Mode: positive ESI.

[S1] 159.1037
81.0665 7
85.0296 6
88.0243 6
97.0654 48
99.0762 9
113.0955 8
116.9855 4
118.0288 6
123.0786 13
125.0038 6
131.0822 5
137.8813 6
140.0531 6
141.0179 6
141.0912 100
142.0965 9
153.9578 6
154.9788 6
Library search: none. Formula: undetermined. Low-mass fragments fit 141.0912 C8H13O2+, 97.0654 C6H9O+. Elutes at 1.0 min.

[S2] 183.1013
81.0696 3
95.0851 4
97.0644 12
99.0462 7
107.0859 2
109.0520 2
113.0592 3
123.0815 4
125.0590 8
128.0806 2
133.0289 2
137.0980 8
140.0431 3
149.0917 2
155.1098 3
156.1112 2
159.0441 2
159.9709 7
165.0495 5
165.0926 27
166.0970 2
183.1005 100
Composition C10H15O3+; not identified further. A better scan would help confirm this. Elutes at 1.4 min.

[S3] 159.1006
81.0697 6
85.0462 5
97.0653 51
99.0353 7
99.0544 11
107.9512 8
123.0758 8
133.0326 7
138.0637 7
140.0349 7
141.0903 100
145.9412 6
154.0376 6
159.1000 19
C8H15O3+; most likely C8H14O3 as [M+H]+. No structure assigned. A better scan would help confirm this. Elutes at 1.0 min.
Peaks: m/z 159.1000 precursor; m/z 141.0903 C8H13O2+; m/z 97.0653 C6H9O+; m/z 81.0697 C6H9+

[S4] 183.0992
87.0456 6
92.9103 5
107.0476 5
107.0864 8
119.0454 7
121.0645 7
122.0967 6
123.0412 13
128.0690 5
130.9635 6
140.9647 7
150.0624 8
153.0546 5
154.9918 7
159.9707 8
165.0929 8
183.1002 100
Reads as inorganic or metal-containing ion. A better scan would help confirm this. Elutes at 0.7 min.

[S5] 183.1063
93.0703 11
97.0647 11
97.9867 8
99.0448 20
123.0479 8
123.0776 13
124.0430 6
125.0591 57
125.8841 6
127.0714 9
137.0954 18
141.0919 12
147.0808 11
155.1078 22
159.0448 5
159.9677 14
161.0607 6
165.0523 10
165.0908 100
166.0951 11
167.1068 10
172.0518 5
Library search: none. Formula: undetermined. Elutes at 1.4 min.

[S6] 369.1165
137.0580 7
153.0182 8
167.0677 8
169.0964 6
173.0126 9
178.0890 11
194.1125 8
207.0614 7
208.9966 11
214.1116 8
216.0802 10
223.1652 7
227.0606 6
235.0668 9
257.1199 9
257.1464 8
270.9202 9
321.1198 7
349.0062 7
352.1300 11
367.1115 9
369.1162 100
Ion formula probably C15H22NaO9+. A better scan would help confirm this. Elutes at 1.6 min.

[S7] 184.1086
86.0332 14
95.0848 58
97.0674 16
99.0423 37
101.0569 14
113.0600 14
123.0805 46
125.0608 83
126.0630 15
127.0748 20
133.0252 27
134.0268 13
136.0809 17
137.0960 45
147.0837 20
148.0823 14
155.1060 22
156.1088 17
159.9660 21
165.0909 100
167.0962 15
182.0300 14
Ion formula probably C8H14N3O2+. A better scan would help confirm this. Elutes at 1.3 min.

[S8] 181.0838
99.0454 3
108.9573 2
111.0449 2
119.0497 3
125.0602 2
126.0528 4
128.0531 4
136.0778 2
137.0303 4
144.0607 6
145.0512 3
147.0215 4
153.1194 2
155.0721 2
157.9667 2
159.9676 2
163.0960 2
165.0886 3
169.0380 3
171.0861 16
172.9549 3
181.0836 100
Ion formula probably C8H14NaO3+. A better scan would help confirm this. Elutes at 0.9 min.

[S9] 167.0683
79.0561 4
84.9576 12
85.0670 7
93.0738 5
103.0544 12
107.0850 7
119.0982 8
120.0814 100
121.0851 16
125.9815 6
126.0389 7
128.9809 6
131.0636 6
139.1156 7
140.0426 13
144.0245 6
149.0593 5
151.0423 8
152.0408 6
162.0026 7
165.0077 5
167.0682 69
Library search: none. Formula: undetermined. Low-mass fragments fit 107.0850 C8H11+. Elutes at 0.6 min.

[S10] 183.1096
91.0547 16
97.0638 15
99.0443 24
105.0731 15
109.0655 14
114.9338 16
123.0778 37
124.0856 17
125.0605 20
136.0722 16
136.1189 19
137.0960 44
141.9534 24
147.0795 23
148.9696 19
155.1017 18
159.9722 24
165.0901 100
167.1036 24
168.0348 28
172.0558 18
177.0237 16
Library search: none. Formula: undetermined. Elutes at 1.2 min.

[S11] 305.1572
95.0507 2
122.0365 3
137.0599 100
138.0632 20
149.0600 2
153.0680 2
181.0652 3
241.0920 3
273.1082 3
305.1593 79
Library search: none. Formula candidates: C18H25O2S+ 0.16. Low-mass fragments fit 137.0599 C8H9O2+. Elutes at 1.7 min.

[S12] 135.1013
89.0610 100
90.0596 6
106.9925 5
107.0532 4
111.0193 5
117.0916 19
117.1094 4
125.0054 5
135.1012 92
Composition C6H15O3+; not identified further. A better scan would help confirm this. Elutes at 0.7 min.

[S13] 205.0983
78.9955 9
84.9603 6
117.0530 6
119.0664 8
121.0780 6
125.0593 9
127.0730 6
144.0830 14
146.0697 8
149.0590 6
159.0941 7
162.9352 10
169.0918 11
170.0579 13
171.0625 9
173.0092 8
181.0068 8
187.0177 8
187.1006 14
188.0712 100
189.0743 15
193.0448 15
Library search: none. Formula: undetermined. Neutral losses: NH3 to 188.0712. Low-mass fragments fit 125.0593 C7H9O2+. Elutes at 0.8 min.

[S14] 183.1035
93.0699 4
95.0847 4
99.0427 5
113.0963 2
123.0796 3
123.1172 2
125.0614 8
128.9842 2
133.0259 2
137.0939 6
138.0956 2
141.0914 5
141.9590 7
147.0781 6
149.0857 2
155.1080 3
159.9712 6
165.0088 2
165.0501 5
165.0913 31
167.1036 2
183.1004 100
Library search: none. Formula: undetermined. Neutral losses: CO to 155.1080. Low-mass fragments fit 165.0913 C10H13O2+, 141.0914 C8H13O2+, 123.1172 C9H15+, 113.0963 C7H13O+, 93.0699 C7H9+. Elutes at 1.3 min.

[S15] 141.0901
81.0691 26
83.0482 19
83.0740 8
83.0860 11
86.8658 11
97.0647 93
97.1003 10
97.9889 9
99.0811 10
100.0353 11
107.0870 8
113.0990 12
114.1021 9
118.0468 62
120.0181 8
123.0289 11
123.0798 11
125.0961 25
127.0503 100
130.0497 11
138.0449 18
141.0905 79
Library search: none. Formula: undetermined. Neutral losses: H2O to 123.0798, CO2 to 97.1003, C2H4O2 to 81.0691. Low-mass fragments fit 125.0961 C8H13O+, 97.1003 C7H13+, 97.0647 C6H9O+, 83.0860 C6H11+, 81.0691 C6H9+. Elutes at 0.9 min.

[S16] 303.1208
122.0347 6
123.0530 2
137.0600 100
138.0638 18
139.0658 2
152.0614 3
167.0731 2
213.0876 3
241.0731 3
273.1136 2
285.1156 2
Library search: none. Formula: undetermined. Low-mass fragments fit 137.0600 C8H9O2+, 122.0347 C5H4N3O+. Elutes at 1.6 min.

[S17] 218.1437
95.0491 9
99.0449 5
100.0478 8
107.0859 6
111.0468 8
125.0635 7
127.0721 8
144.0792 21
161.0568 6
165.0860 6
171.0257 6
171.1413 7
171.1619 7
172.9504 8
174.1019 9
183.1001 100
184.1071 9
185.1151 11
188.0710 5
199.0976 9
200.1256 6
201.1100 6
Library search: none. Formula: undetermined. Elutes at 1.3 min.

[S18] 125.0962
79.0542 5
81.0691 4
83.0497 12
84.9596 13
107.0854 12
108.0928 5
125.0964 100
C8H13O+; most likely C8H12O as [M+H]+. No structure assigned. Elutes at 0.8 min.
Structure candidates for C8H12O [M+H]+, most likely first: 3-propan-2-ylidenecyclopentan-1-one, CC(C)=C1CCC(=O)C1 5%; 3,5-Dimethyl-2-cyclohexen-1-one, CC1=CC(=O)CC(C)C1 4%; 2,4-dimethylcyclohex-2-en-1-one, CC1=CC(C)CCC1=O 4%; 1-(5-methylcyclopenten-1-yl)ethanone, CC(=O)C1=CCCC1C 3%; 2,3-Dimethyl-2-cyclohexen-1-one, CC1=C(C)C(=O)CCC1 3%; other 81%
Peaks: m/z 125.0964 precursor; m/z 107.0854 C8H11+; m/z 83.0497 C5H7O+; m/z 81.0691 C6H9+; m/z 79.0542 C6H7+

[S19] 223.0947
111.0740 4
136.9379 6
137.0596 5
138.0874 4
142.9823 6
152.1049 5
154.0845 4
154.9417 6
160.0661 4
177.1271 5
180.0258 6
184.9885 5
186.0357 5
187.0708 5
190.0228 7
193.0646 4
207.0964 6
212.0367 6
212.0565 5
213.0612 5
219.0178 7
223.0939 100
Ion formula probably C10H16NaO4+. A better scan would help confirm this. Elutes at 1.1 min.

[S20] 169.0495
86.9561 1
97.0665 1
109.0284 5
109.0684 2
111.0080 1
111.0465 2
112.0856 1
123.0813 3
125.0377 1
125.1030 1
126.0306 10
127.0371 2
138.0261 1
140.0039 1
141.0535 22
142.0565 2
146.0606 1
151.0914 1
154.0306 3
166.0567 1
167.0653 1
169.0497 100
C8H9O4+; most likely C8H8O4 as [M+H]+. No structure assigned. A better scan would help confirm this. Elutes at 1.5 min.
Structure candidates for C8H8O4 [M+H]+, most likely first: 2,6-Dimethoxyquinone, COC1=CC(=O)C=C(OC)C1=O 16%; 2,5-Dimethoxy-1,4-benzoquinone, COC1=CC(=O)C(OC)=CC1=O 12%; 4,5-dimethoxycyclohexa-3,5-diene-1,2-dione, COC1=CC(=O)C(=O)C=C1OC 5%; 3,5-dimethoxycyclohexa-3,5-diene-1,2-dione, COC1=CC(=O)C(=O)C(OC)=C1 3%; other 64%
Peaks: m/z 169.0497 precursor; m/z 141.0535 C7H9O3+; m/z 126.0306 C6H6O3+•; m/z 111.0080 C5H3O3+; m/z 109.0284 C6H5O2+

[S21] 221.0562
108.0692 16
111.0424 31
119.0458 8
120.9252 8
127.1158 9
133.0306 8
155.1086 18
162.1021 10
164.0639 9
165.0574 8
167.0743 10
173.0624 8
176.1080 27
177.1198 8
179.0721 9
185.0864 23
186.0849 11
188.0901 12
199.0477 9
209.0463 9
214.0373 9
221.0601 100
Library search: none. Formula: undetermined. Elutes at 0.7 min.

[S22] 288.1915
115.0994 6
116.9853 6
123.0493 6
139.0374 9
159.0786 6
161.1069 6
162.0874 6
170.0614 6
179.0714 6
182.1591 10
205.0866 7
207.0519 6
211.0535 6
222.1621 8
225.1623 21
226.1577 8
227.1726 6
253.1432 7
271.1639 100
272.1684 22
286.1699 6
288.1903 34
Ion formula probably C13H26N3O4+. Elutes at 1.7 min.
Peaks: m/z 288.1903 precursor; m/z 271.1639 C13H23N2O4+; m/z 162.0874 C5H12N3O3+; m/z 161.1069 C10H13N2+
